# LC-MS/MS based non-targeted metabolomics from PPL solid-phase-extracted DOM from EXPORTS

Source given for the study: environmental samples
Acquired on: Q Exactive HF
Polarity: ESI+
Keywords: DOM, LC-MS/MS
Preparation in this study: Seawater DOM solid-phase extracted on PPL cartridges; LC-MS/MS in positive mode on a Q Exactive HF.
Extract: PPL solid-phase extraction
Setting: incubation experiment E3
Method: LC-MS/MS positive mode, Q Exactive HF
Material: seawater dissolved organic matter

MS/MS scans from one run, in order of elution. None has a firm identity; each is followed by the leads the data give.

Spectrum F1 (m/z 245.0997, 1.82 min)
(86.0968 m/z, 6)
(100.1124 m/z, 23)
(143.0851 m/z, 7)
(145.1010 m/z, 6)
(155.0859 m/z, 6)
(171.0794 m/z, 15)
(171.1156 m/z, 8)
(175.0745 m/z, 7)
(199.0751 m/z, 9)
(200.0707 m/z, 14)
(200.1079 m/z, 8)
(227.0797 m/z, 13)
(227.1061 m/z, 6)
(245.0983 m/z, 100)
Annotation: Fragments with one fitting formula: 155.0859 C12H11+, 86.0968 C5H12N+. Often a marker: 86.0968 (leucine or isoleucine immonium); isomers are possible. Formula: undetermined. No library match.

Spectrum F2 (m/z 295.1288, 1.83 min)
(110.0601 m/z, 9) C6H8NO+
(119.0857 m/z, 8) C9H11+
(161.0961 m/z, 10) C11H13O+
(175.0753 m/z, 9) C11H11O2+
(203.0705 m/z, 10) C12H11O3+ (C2H8N2O2 lost)
(231.1156 m/z, 17)
(232.0962 m/z, 8)
(249.1236 m/z, 16) C13H17N2O3+ (CH2O2 lost)
(259.1073 m/z, 10)
(263.1384 m/z, 8)
(277.0808 m/z, 9)
(277.1177 m/z, 47)
(277.1558 m/z, 11)
(295.1290 m/z, 100) C14H19N2O5+ precursor
Annotation: The ion is C14H19N2O5+.

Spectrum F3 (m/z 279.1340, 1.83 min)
(124.0759 m/z, 8) C7H10NO+
(159.0810 m/z, 7) C11H11O+
(163.0747 m/z, 4)
(187.0748 m/z, 5)
(215.0690 m/z, 4)
(216.1012 m/z, 4)
(219.1127 m/z, 5) C12H15N2O2+ (C2H4O2 lost)
(229.0971 m/z, 7) C13H13N2O2+ (CH6O2 lost)
(233.1276 m/z, 7)
(235.1434 m/z, 5)
(261.0863 m/z, 6)
(261.1229 m/z, 22)
(262.1070 m/z, 4)
(279.1340 m/z, 100) C14H19N2O4+ precursor
Annotation: Ion formula probably C14H19N2O4+.

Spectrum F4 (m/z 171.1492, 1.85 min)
(55.0549 m/z, 7) C4H7+
(72.0450 m/z, 82) C3H6NO+ (C6H13N lost)
(83.0496 m/z, 5) C5H7O+ (C4H12N2 lost)
(83.0860 m/z, 22) C6H11+ (C3H8N2O lost)
(89.0714 m/z, 100) C3H9N2O+ (C6H10 lost)
(97.0647 m/z, 5) C6H9O+ (C3H10N2 lost)
(110.0601 m/z, 3)
(111.0444 m/z, 7)
(125.0597 m/z, 5)
(128.0707 m/z, 3)
(130.9671 m/z, 4)
(143.0856 m/z, 7)
(148.9771 m/z, 8)
(171.1493 m/z, 87) C9H19N2O+ precursor
Annotation: Ion C9H19N2O+, likely [M+H]+ of C9H18N2O; structure open.
Chance of each structure for C9H18N2O [M+H]+: 3-Cyclohexyl-1,1-dimethylurea, CN(C)C(=O)NC1CCCCC1: 14% | something else: 86%

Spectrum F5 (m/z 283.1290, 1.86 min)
(89.0603 m/z, 39) C4H9O2+
(119.0860 m/z, 26) C9H11+
(121.0650 m/z, 19) C8H9O+
(163.0753 m/z, 19) C10H11O2+
(177.0915 m/z, 17) C11H13O2+
(191.0698 m/z, 19)
(192.1022 m/z, 17) C11H14NO2+ (C2H5NO3 lost)
(219.0647 m/z, 19)
(220.0967 m/z, 22) C12H14NO3+ (CH5NO2 lost)
(237.1239 m/z, 24) C12H17N2O3+ (CH2O2 lost)
(265.1180 m/z, 34)
(265.1539 m/z, 17)
(268.9786 m/z, 100)
(283.1286 m/z, 61) C13H19N2O5+ precursor
Annotation: Ion formula probably C13H19N2O5+.

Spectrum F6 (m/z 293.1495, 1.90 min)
(131.0860 m/z, 4) C10H11+
(147.0805 m/z, 4) C10H11O+
(159.0806 m/z, 6) C11H11O+
(187.0759 m/z, 5) C12H11O2+
(229.0873 m/z, 5) C14H13O3+ (CH8N2O lost)
(231.1494 m/z, 6) C14H19N2O+ (CH2O3 lost)
(247.1070 m/z, 6)
(247.1443 m/z, 7) C14H19N2O2+ (CH2O2 lost)
(248.0923 m/z, 4) C13H14NO4+ (C2H7N lost)
(261.1235 m/z, 7) C14H17N2O3+ (CH4O lost)
(275.1025 m/z, 11)
(275.1395 m/z, 21) C15H19N2O3+ (H2O lost)
(276.0872 m/z, 4)
(293.1508 m/z, 100) C15H21N2O4+ precursor
Annotation: Ion formula probably C15H21N2O4+.
Chance of each structure for C15H20N2O4 [M+H]+: Epiderstatin, CC1CC(C)C(O)=NC1=CC(=O)CC1CC(=O)N=C(O)C1: 20% | something else: 80%

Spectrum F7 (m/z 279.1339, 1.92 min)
(124.0758 m/z, 12) C7H10NO+
(159.0807 m/z, 9) C11H11O+
(173.0964 m/z, 8) C12H13O+
(187.0752 m/z, 8) C12H11O2+ (C2H8N2O2 lost)
(216.1024 m/z, 6) C13H14NO2+ (CH5NO2 lost)
(218.1301 m/z, 11)
(233.0802 m/z, 7)
(233.1286 m/z, 9) C13H17N2O2+ (CH2O2 lost)
(235.1447 m/z, 9) C13H19N2O2+ (CO2 lost)
(247.1078 m/z, 8) C13H15N2O3+ (CH4O lost)
(261.0865 m/z, 8)
(261.1229 m/z, 27)
(262.1075 m/z, 6) C14H16NO4+ (NH3 lost)
(279.1348 m/z, 100) C14H19N2O4+ precursor
Annotation: Ion formula probably C14H19N2O4+.

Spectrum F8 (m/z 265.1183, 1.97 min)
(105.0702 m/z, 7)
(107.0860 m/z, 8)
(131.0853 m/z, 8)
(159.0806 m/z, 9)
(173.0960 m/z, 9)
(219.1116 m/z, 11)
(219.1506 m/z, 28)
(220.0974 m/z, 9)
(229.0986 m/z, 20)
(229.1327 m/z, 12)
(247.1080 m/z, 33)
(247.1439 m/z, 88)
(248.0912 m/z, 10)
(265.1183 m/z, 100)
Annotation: Ion formula probably C13H17N2O4+.

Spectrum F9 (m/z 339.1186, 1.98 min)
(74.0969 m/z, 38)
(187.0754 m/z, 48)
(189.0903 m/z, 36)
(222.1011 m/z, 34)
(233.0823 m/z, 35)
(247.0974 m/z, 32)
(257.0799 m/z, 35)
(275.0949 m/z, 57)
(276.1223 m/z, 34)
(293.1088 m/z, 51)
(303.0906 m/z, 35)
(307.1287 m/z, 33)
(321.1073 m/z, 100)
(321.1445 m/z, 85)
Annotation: Fragments with one fitting formula: 74.0969 C4H12N+. Formula: undetermined. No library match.

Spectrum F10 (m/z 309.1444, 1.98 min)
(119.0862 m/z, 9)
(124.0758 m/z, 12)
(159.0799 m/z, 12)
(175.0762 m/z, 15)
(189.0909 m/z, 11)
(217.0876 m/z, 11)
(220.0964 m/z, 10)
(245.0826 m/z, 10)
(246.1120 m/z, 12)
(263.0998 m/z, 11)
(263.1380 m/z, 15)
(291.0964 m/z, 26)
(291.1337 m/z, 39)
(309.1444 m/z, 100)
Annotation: The ion is C15H21N2O5+.

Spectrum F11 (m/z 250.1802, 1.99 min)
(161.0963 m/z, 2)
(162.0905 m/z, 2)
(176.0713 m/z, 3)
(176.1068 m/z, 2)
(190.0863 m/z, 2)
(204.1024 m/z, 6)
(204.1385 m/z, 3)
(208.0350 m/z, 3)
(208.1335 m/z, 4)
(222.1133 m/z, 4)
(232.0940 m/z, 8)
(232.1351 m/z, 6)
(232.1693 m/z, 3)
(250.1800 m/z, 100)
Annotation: Ion C15H24NO2+, likely [M+H]+ of C15H23NO2; structure open.

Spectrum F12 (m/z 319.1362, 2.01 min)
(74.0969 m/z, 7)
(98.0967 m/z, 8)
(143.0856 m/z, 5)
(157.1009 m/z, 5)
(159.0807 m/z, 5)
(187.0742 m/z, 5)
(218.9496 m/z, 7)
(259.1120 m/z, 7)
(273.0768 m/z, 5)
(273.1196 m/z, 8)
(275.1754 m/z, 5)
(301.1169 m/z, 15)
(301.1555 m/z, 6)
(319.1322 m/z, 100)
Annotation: Fragments with one fitting formula: 143.0856 C11H11+, 98.0967 C6H12N+, 74.0969 C4H12N+. Formula: undetermined. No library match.

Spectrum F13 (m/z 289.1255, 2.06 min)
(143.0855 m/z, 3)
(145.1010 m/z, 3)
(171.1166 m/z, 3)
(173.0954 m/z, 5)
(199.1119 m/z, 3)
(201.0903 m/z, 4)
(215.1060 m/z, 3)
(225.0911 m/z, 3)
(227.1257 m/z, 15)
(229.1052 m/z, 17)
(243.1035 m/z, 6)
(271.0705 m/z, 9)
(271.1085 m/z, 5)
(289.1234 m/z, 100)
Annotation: Neutral losses: C2H4O2 to 229.1052. Fragments with one fitting formula: 143.0855 C11H11+. Formula: undetermined. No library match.

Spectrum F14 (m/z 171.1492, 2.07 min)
(55.0549 m/z, 8) C4H7+
(72.0450 m/z, 90) C3H6NO+ (C6H13N lost)
(83.0495 m/z, 6) C5H7O+ (C4H12N2 lost)
(83.0860 m/z, 26) C6H11+ (C3H8N2O lost)
(89.0714 m/z, 100) C3H9N2O+ (C6H10 lost)
(97.0653 m/z, 5) C6H9O+ (C3H10N2 lost)
(111.0444 m/z, 21)
(125.0598 m/z, 7)
(128.0623 m/z, 5)
(143.0856 m/z, 8)
(148.9771 m/z, 10)
(153.0546 m/z, 5)
(156.0938 m/z, 4)
(171.1491 m/z, 92) C9H19N2O+ precursor
Annotation: Tentatively 3-Cyclohexyl-1,1-dimethylurea, CN(C)C(=O)NC1CCCCC1 (C9H18N2O, [M+H]+).
Chance of each structure for C9H18N2O [M+H]+: 3-Cyclohexyl-1,1-dimethylurea, CN(C)C(=O)NC1CCCCC1: 63% | something else: 37%

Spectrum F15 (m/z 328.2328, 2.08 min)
(74.0970 m/z, 31)
(89.0602 m/z, 100) C4H9O2+
(96.0813 m/z, 10)
(103.0393 m/z, 11) C4H7O3+
(133.0859 m/z, 69) C6H13O3+
(177.1116 m/z, 15)
(218.9899 m/z, 9)
(224.1277 m/z, 9)
(236.0937 m/z, 7)
(264.0878 m/z, 10)
(282.0963 m/z, 9)
(283.1758 m/z, 23) C12H27O7+ (C2H7N lost)
(310.0923 m/z, 13)
(310.1291 m/z, 13)
Annotation: Ion formula probably C14H34NO7+. A better scan would help confirm this.
